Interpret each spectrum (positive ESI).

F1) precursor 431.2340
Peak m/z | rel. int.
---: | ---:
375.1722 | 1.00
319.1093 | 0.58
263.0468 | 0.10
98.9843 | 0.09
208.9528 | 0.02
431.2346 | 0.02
Mass differences fit C4H8 to 375.1722. Candidate ion formulas, none certain: C25H36O4P+ (94% of fragment height). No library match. RT 751 s.

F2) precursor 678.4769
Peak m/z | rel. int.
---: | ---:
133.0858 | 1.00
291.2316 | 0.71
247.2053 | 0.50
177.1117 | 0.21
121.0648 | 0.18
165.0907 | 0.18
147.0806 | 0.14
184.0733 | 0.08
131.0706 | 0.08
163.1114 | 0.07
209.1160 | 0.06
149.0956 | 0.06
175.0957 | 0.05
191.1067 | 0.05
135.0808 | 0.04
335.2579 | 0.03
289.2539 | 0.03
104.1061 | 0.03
Tentatively CCCCCCCCCc1ccc(OCCOCCOCCOCCOCCOCCOCCOCCOCCOCCO)cc1 or a related isomer (C35H64O11, [M+NH4]+). RT 889 s.
Structure candidates for C35H64O11 [M+NH4]+, most likely first: CCCCCCCCCc1ccc(OCCOCCOCCOCCOCCOCCOCCOCCOCCOCCO)cc1, p=18%; CC(C)CC(C)CC(C)c1ccc(OCCOCCOCCOCCOCCOCCOCCOCCOCCOCCO)cc1, p=6%; CCC(C)CCC(CC)c1ccc(OCCOCCOCCOCCOCCOCCOCCOCCOCCOCCO)cc1, p=6%; CCCCCCC(C)(C)c1ccc(OCCOCCOCCOCCOCCOCCOCCOCCOCCOCCO)cc1, p=4%; CC(C)CCCCCCc1ccc(OCCOCCOCCOCCOCCOCCOCCOCCOCCOCCO)cc1, p=3%; none of these, p=63%

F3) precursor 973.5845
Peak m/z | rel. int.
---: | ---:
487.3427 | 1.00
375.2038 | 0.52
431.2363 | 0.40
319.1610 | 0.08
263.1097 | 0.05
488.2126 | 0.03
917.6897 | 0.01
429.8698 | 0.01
Ion formula probably C58H87O8P2+. This ion alone may not settle the call. RT 832 s.

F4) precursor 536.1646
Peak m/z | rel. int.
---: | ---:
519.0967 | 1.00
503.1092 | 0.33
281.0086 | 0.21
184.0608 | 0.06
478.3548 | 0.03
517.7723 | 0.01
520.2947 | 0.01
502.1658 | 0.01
Likely siloxane background ion. This scan alone may not settle the call. RT 906 s.

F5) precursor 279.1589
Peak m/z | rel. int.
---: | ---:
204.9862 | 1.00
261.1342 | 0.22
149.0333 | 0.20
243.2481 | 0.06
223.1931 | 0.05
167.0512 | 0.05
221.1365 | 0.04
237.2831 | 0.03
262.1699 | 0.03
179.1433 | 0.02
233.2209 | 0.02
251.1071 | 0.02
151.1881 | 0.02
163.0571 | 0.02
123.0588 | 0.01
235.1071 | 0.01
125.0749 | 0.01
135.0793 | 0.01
The ion is C16H23O4+. This scan alone may not settle the call. Some main peaks are unassigned, so the spectrum may be mixed. RT 799 s.

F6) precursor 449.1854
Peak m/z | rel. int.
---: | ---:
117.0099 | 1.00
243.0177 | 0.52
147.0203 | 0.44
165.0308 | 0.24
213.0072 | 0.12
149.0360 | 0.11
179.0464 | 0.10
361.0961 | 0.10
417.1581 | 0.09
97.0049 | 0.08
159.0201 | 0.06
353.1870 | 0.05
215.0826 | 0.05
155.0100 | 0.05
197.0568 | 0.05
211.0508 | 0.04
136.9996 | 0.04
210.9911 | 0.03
Ion formula probably C20H35O7P2+. RT 805 s.

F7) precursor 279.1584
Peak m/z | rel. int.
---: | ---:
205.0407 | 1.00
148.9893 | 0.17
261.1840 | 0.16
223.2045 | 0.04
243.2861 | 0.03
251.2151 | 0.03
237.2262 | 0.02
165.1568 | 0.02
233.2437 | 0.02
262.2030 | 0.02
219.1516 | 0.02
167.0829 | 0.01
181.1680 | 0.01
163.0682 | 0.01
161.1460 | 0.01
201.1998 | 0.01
The ion is C16H23O4+. This scan alone may not settle the call. Some main peaks are unassigned, so the spectrum may be mixed. RT 729 s.

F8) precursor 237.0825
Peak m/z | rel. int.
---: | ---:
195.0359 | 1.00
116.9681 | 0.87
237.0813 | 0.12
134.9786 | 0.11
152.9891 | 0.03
Reads as calcium adduct ion (CaC8H21O3S+). RT 908 s.

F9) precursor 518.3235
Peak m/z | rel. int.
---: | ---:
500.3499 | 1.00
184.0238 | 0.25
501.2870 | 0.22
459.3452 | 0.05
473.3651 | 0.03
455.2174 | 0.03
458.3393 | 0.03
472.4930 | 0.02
The ion is C26H49NO7P+. This scan alone may not settle the call. Some main peaks are unassigned, so the spectrum may be mixed. RT 781 s.

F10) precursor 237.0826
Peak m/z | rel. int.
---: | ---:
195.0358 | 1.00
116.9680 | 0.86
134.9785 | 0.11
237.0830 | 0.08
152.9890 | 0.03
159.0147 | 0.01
Reads as calcium adduct ion (CaC8H21O3S+). RT 697 s.

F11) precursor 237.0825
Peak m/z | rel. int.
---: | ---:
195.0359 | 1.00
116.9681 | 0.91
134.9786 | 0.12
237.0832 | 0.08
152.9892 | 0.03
Reads as calcium adduct ion (CaC8H21O3S+). RT 778 s.

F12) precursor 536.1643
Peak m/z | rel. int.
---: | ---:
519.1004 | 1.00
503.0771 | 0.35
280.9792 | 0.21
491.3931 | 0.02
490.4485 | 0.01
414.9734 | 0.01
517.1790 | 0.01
Likely siloxane background ion. This scan alone may not settle the call. RT 797 s.

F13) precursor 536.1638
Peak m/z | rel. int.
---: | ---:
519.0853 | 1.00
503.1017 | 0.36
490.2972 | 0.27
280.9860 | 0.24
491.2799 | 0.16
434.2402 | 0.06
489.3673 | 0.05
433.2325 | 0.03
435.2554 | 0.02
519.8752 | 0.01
Likely siloxane background ion. This scan alone may not settle the call. RT 732 s.

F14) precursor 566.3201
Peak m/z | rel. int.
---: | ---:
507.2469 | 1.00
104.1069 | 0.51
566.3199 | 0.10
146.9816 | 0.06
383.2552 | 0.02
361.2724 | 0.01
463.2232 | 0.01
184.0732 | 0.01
Mass differences fit C3H9N to 507.2469. Probably LPC 20:4, C28H50NO7P, as [M+Na]+. RT 916 s.

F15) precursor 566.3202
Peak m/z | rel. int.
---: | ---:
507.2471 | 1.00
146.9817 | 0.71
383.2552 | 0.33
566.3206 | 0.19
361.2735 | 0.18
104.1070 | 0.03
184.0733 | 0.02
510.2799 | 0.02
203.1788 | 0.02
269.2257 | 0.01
Mass differences fit C3H9N to 507.2471. C28H50NNaO7P+; most likely C28H50NO7P as [M+Na]+. No structure assigned. Likely class: Glycerophospholipids. RT 858 s.

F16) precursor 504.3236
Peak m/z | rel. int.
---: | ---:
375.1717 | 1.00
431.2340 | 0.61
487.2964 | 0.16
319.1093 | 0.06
Mass differences fit NH3 to 487.2964. Ion formula probably C29H47NO4P+. RT 811 s.
Structure candidates for C29H43O4P [M+NH4]+, most likely first: CC(C)(C)c1cc2c(c(C(C)(C)C)c1)OP(=O)(O)Oc1c(cc(C(C)(C)C)cc1C(C)(C)C)C2, p=46%; none of these, p=54%

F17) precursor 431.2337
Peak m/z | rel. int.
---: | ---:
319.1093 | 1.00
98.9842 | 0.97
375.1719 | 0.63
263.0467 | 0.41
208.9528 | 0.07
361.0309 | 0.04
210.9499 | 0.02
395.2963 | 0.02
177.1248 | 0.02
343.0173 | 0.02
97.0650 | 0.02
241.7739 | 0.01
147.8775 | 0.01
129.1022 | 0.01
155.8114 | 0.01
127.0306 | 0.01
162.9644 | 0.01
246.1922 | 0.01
Mass differences fit C4H8 to 375.1719. Candidate ion formulas, none certain: C25H36O4P+ (68% of fragment height). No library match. RT 690 s.

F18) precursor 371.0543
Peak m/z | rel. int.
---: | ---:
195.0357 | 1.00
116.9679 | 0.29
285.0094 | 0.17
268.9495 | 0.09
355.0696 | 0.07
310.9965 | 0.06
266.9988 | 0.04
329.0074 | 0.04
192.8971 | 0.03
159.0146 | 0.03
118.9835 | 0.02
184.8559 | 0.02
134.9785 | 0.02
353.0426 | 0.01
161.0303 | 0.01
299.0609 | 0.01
Likely metal adduct ion. RT 904 s.

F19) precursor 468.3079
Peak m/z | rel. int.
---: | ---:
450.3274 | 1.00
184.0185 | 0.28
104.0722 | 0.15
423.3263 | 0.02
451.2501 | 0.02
Ion formula probably C22H47NO7P+. Some main peaks are unassigned, so the spectrum may be mixed. RT 768 s.

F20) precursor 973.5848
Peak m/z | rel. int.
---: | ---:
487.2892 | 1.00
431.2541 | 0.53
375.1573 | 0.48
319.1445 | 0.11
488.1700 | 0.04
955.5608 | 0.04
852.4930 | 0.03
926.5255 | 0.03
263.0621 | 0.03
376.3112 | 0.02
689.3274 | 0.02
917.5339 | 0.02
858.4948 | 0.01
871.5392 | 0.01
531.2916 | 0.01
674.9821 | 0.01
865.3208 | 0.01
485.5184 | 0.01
C58H87O8P2+; most likely C29H43O4P as [2M+H]+. No structure assigned. This ion alone may not settle the call. RT 747 s.

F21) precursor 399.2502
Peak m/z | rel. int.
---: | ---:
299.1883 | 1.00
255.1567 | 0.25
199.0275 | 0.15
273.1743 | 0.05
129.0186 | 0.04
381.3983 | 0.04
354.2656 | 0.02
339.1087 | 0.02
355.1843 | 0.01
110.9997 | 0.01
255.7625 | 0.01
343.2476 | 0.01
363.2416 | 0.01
The ion is C18H40O7P+. This scan alone may not settle the call. Some main peaks are unassigned, so the spectrum may be mixed. RT 783 s.

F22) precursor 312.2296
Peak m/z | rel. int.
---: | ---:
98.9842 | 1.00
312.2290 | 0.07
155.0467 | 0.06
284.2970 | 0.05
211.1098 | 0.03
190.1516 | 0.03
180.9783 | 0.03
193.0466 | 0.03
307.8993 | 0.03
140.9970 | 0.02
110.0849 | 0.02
C14H35NO4P+; most likely C14H31O4P as [M+NH4]+. No structure assigned. Likely class: Organic phosphoric acids and derivatives. RT 713 s.
Structure candidates for C14H31O4P [M+NH4]+, most likely first: dibutyl hexyl phosphate, CCCCCCOP(=O)(OCCCC)OCCCC, p=11%; butyl ethyl octyl phosphate, CCCCCCCCOP(=O)(OCC)OCCCC, p=4%; none of these, p=85%

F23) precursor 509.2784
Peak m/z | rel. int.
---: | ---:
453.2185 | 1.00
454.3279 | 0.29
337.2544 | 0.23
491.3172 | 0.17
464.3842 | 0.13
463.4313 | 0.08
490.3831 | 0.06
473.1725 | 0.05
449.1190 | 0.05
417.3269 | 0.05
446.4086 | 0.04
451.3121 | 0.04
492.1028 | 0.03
The ion is C29H43NaO4P+. This ion alone may not settle the call. RT 697 s.

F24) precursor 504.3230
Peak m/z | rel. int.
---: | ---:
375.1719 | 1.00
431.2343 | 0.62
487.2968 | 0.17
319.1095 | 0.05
Mass differences fit NH3 to 487.2968. Ion formula probably C29H47NO4P+. RT 743 s.
Structure candidates for C29H43O4P [M+NH4]+, most likely first: CC(C)(C)c1cc2c(c(C(C)(C)C)c1)OP(=O)(O)Oc1c(cc(C(C)(C)C)cc1C(C)(C)C)C2, p=46%; none of these, p=54%

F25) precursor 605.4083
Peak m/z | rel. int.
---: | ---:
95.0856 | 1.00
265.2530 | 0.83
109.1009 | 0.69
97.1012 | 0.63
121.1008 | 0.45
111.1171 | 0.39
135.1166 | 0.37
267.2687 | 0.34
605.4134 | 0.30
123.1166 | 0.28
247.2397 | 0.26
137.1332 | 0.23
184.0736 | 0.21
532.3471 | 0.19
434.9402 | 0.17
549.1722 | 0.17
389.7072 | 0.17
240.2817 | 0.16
Low-mass fragments fit 109.1009 C8H13+, 97.1012 C7H13+, 95.0856 C7H11+. No confident formula. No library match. RT 842 s.

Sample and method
Sample origin: Mus musculus
Instrument: LTQ Orbitrap Velos Pro
Preparation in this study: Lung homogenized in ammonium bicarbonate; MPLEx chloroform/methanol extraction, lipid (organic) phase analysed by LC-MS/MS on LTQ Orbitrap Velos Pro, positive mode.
Time: 7 days
Material: lung
Method: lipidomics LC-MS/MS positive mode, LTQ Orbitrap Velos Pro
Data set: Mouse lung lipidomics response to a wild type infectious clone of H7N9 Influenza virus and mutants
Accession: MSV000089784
